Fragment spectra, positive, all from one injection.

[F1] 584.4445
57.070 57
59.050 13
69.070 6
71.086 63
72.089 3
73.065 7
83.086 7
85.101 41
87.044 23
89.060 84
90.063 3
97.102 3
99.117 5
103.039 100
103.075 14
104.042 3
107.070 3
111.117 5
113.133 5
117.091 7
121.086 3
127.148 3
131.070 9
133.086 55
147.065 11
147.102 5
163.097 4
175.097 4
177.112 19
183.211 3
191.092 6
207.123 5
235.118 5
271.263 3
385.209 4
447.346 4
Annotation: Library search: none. Formula: undetermined. Low-mass fragments fit 113.133 C8H17+, 103.039 C4H7O3+, 99.117 C7H15+, 89.060 C4H9O2+, 87.044 C4H7O2+, 85.101 C6H13+, 83.086 C6H11+, 71.086 C5H11+, 69.070 C5H9+, 59.050 C3H7O+, 57.070 C4H9+. Observed at 4.7 min.

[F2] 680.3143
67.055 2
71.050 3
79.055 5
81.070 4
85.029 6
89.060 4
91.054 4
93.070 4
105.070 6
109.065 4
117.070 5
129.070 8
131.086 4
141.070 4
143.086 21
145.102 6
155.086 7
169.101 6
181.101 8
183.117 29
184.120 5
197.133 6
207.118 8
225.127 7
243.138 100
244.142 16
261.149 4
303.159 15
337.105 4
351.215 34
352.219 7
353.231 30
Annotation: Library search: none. Ranked ion formulas (unconfirmed): C30H50NO16+ (95% of fragment height). Top candidate: [M+NH4]+ of C30H46O16. Assuming C30H50NO16+: fragment formulas: 353.231 C20H33O5+, 351.215 C20H31O5+, 303.159 C18H23O4+, 261.149 C16H21O3+, 243.138 C16H19O2+, 225.127 C16H17O+, 207.118 C16H15+, 197.133 C15H17+, 183.117 C14H15+, 181.101 C14H13+, 169.101 C13H13+, 155.086 C12H11+, 145.102 C11H13+, 143.086 C11H11+, 141.070 C11H9+, 131.086 C10H11+, 129.070 C10H9+, 117.070 C9H9+, 109.065 C7H9O+, 105.070 C8H9+, 91.054 C7H7+, 85.029 C4H5O2+, 81.070 C6H9+, 79.055 C6H7+. Observed at 3.2 min.

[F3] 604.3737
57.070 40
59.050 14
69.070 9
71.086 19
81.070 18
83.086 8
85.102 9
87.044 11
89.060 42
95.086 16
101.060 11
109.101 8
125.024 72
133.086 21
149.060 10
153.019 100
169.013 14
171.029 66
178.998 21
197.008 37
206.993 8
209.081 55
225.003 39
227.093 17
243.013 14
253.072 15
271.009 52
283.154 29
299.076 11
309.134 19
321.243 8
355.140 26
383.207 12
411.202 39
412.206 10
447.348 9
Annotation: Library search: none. Formula: undetermined. Low-mass fragments fit 109.101 C8H13+, 95.086 C7H11+, 89.060 C4H9O2+, 87.044 C4H7O2+, 85.102 C6H13+, 83.086 C6H11+, 81.070 C6H9+, 71.086 C5H11+, 69.070 C5H9+, 59.050 C3H7O+, 57.070 C4H9+. Observed at 5.4 min.

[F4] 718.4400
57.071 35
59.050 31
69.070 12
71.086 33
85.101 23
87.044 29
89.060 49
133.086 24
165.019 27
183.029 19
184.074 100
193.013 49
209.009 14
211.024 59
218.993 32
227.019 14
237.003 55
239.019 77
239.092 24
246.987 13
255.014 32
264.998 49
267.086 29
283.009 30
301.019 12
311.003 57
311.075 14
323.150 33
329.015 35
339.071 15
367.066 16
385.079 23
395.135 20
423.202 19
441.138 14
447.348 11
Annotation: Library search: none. Formula: undetermined. Low-mass fragments fit 89.060 C4H9O2+, 87.044 C4H7O2+, 85.101 C6H13+, 71.086 C5H11+, 69.070 C5H9+, 59.050 C3H7O+, 57.071 C4H9+. Observed at 5.6 min.

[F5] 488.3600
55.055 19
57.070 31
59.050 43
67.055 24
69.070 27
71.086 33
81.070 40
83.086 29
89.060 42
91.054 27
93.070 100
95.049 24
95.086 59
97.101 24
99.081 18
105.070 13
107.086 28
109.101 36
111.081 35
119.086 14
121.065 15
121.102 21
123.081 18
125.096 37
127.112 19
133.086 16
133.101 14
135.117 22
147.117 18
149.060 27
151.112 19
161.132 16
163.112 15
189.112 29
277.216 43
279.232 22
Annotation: [M+NH4]+ of C26H46O7; best candidate, uncertain: CC(C)(C)CC(C)(C)c1ccc(OCCOCCOCCOCCOCCOCCO)cc1. This scan alone may not settle the call. Observed at 4.1 min.
Fragment ions: 55.055 C4H7+; 57.070 C4H9+; 59.050 C3H7O+; 67.055 C5H7+; 69.070 C5H9+; 71.086 C5H11+; 81.070 C6H9+; 83.086 C6H11+; 91.054 C7H7+; 93.070 C7H9+; 95.049 C6H7O+; 95.086 C7H11+; 97.101 C7H13+; 99.081 C6H11O+; 105.070 C8H9+; 107.086 C8H11+; 109.101 C8H13+; 111.081 C7H11O+; 119.086 C9H11+; 121.065 C8H9O+; 121.102 C9H13+; 123.081 C8H11O+; 125.096 C8H13O+; 127.112 C8H15O+; 133.101 C10H13+; 135.117 C10H15+; 147.117 C11H15+; 149.060 C9H9O2+; 151.112 C10H15O+; 161.132 C12H17+; 163.112 C11H15O+; 189.112 C9H17O4+; 279.232 C18H31O2+
Ranked candidates for C26H46O7 [M+NH4]+: CC(C)(C)CC(C)(C)c1ccc(OCCOCCOCCOCCOCCOCCO)cc1: 62%; other: 38%

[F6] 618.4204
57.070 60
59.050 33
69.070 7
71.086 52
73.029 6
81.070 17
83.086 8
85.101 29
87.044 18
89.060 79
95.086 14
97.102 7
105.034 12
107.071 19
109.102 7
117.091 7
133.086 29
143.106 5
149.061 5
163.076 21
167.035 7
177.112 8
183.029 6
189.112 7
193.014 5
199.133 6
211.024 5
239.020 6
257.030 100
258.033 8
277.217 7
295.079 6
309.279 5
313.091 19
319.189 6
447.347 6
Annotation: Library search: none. Formula: undetermined. Low-mass fragments fit 109.102 C8H13+, 107.071 C4H11O3+, 97.102 C7H13+, 95.086 C7H11+, 89.060 C4H9O2+, 87.044 C4H7O2+, 85.101 C6H13+, 83.086 C6H11+, 81.070 C6H9+, 73.029 C3H5O2+, 71.086 C5H11+, 69.070 C5H9+, 59.050 C3H7O+, 57.070 C4H9+. Observed at 5.4 min.

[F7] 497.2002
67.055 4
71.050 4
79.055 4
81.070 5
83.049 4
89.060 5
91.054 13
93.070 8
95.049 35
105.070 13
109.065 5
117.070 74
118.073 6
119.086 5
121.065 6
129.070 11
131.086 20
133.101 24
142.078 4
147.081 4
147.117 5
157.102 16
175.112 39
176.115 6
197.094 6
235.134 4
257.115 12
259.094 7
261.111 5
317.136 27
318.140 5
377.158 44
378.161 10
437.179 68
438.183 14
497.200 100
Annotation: Ion C22H34NaO11+, likely [M+Na]+ of C22H34O11; structure open. Observed at 3.0 min.
Fragment ions: 67.055 C5H7+; 71.050 C4H7O+; 79.055 C6H7+; 81.070 C6H9+; 83.049 C5H7O+; 89.060 C4H9O2+; 91.054 C7H7+; 93.070 C7H9+; 95.049 C6H7O+; 105.070 C8H9+; 109.065 C7H9O+; 117.070 C9H9+; 119.086 C9H11+; 121.065 C8H9O+; 129.070 C10H9+; 131.086 C10H11+; 133.101 C10H13+; 147.081 C10H11O+; 147.117 C11H15+; 157.102 C12H13+; 175.112 C12H15O+; 197.094 C12H14NaO+; 235.134 C14H19O3+; 257.115 C14H18NaO3+; 259.094 C13H16NaO4+; 261.111 C13H18NaO4+; 317.136 C16H22NaO5+; 377.158 C18H26NaO7+; 437.179 C20H30NaO9+ loss of C2H4O2; 497.200 C22H34NaO11+ (precursor)

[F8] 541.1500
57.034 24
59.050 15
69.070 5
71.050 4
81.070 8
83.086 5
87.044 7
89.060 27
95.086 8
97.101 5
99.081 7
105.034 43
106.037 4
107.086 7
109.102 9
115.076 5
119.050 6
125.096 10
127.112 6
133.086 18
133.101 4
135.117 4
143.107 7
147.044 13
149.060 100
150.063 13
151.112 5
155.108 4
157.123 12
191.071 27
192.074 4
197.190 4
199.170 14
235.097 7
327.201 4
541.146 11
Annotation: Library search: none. Ranked ion formulas (unconfirmed): C31H25O9+ (95% of fragment height). Low-mass fragments fit 109.102 C8H13+, 107.086 C8H11+, 97.101 C7H13+, 95.086 C7H11+, 89.060 C4H9O2+, 87.044 C4H7O2+, 81.070 C6H9+, 59.050 C3H7O+, 57.034 C3H5O+. Observed at 3.9 min.

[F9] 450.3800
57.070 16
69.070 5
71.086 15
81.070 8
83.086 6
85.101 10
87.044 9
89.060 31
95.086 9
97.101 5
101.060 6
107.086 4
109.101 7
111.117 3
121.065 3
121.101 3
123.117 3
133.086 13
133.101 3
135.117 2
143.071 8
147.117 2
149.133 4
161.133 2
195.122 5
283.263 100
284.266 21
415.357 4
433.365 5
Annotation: The ion is C24H52NO6+. Much of the strong signal is not assigned to this ion. Observed at 5.3 min.

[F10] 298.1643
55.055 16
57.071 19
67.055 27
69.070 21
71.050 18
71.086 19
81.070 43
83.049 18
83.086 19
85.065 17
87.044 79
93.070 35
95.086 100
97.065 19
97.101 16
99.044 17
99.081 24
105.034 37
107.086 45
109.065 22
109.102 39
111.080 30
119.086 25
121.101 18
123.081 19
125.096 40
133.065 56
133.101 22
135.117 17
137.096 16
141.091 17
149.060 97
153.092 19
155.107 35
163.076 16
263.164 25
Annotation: Ion C15H24NO5+, likely [M+NH4]+ of C15H20O5; structure open. Observed at 3.1 min.
Fragment ions: 55.055 C4H7+; 57.071 C4H9+; 67.055 C5H7+; 69.070 C5H9+; 71.050 C4H7O+; 71.086 C5H11+; 81.070 C6H9+; 83.049 C5H7O+; 83.086 C6H11+; 85.065 C5H9O+; 87.044 C4H7O2+; 93.070 C7H9+; 95.086 C7H11+; 97.065 C6H9O+; 97.101 C7H13+; 99.044 C5H7O2+; 99.081 C6H11O+; 105.034 C7H5O+; 107.086 C8H11+; 109.065 C7H9O+; 109.102 C8H13+; 111.080 C7H11O+; 119.086 C9H11+; 121.101 C9H13+; 123.081 C8H11O+; 125.096 C8H13O+; 133.065 C9H9O+; 133.101 C10H13+; 135.117 C10H15+; 137.096 C9H13O+; 141.091 C8H13O2+; 149.060 C9H9O2+; 153.092 C9H13O2+; 155.107 C9H15O2+; 163.076 C10H11O2+

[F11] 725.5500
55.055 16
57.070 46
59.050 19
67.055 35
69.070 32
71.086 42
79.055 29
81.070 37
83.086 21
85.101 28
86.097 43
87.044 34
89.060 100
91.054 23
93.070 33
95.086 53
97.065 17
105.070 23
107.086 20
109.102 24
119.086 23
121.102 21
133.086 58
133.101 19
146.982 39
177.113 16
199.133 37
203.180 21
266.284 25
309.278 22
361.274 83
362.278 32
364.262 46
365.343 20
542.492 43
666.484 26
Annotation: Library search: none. Formula: undetermined. Low-mass fragments fit 133.101 C10H13+, 121.102 C9H13+, 119.086 C9H11+, 109.102 C8H13+, 107.086 C8H11+, 105.070 C8H9+, 95.086 C7H11+, 93.070 C7H9+, 91.054 C7H7+, 89.060 C4H9O2+, 87.044 C4H7O2+, 86.097 C5H12N+, 85.101 C6H13+, 83.086 C6H11+, 81.070 C6H9+, 79.055 C6H7+, 71.086 C5H11+, 69.070 C5H9+, 67.055 C5H7+, 59.050 C3H7O+, 57.070 C4H9+, 55.055 C4H7+. Observed at 5.3 min.

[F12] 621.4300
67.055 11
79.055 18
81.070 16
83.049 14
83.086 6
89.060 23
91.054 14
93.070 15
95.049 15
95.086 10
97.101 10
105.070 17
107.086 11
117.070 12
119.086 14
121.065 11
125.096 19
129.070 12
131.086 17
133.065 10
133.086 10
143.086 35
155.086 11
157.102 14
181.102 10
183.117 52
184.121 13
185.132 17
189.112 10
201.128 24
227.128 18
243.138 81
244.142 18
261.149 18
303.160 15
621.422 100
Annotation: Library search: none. Formula: undetermined. Low-mass fragments fit 157.102 C12H13+, 155.086 C12H11+, 143.086 C11H11+, 131.086 C10H11+, 129.070 C10H9+, 119.086 C9H11+, 117.070 C9H9+, 107.086 C8H11+, 105.070 C8H9+, 97.101 C7H13+, 95.086 C7H11+, 93.070 C7H9+, 91.054 C7H7+, 89.060 C4H9O2+, 83.086 C6H11+, 81.070 C6H9+, 79.055 C6H7+, 67.055 C5H7+. Observed at 3.5 min.

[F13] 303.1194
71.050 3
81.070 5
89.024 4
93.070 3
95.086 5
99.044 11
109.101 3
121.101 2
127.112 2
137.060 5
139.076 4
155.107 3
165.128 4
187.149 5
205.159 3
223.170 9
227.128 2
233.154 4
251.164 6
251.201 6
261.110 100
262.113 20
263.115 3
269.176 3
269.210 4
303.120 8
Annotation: Ion formula probably C15H20NaO5+. Observed at 2.9 min.
Fragment ions: 81.070 C6H9+; 89.024 C3H5O3+; 95.086 C7H11+; 99.044 C5H7O2+; 137.060 C8H9O2+; 261.110 C13H18NaO4+ loss of C2H2O; 303.120 C15H20NaO5+ (precursor)

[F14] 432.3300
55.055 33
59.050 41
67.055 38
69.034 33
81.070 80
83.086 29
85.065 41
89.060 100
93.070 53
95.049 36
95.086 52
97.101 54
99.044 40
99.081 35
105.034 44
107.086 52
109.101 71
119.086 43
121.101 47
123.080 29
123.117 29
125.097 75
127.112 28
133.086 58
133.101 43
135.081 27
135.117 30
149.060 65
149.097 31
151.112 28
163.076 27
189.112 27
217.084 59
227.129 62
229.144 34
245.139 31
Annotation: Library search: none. Ranked ion formulas (unconfirmed): C23H46NO6+ (95% of fragment height). Low-mass fragments fit 135.117 C10H15+, 133.101 C10H13+, 123.117 C9H15+, 121.101 C9H13+, 119.086 C9H11+, 109.101 C8H13+, 107.086 C8H11+, 97.101 C7H13+, 95.086 C7H11+, 93.070 C7H9+, 89.060 C4H9O2+, 83.086 C6H11+, 81.070 C6H9+, 69.034 C4H5O+, 67.055 C5H7+, 59.050 C3H7O+, 55.055 C4H7+. Observed at 3.4 min.

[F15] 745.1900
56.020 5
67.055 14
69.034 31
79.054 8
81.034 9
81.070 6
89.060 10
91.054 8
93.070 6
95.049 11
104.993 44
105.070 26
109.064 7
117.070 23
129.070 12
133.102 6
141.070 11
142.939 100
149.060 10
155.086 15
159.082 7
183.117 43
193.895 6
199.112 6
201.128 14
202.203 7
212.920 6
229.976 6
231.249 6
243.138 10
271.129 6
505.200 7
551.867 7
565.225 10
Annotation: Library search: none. Formula: undetermined. Low-mass fragments fit 155.086 C12H11+, 141.070 C11H9+, 133.102 C10H13+, 129.070 C10H9+, 117.070 C9H9+, 105.070 C8H9+, 93.070 C7H9+, 91.054 C7H7+, 89.060 C4H9O2+, 81.070 C6H9+, 79.054 C6H7+, 69.034 C4H5O+, 67.055 C5H7+. Observed at 2.8 min.

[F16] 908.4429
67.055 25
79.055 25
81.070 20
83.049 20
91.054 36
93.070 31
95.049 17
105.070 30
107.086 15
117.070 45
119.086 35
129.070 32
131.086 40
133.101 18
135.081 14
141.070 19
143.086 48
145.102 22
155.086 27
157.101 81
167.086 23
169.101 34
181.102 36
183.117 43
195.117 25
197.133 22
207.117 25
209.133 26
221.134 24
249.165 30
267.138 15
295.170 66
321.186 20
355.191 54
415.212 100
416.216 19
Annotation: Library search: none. Formula: undetermined. Low-mass fragments fit 169.101 C13H13+, 157.101 C12H13+, 155.086 C12H11+, 145.102 C11H13+, 143.086 C11H11+, 141.070 C11H9+, 133.101 C10H13+, 131.086 C10H11+, 129.070 C10H9+, 119.086 C9H11+, 117.070 C9H9+, 107.086 C8H11+, 105.070 C8H9+, 93.070 C7H9+, 91.054 C7H7+, 81.070 C6H9+, 79.055 C6H7+, 67.055 C5H7+. Observed at 4.1 min.

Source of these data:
Sample origin: Homo sapiens
Mass spectrometer: Q Exactive
Method: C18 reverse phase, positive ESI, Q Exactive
Extract: ethanol-water (9:1)
Time: day 3
Material: feces
Repository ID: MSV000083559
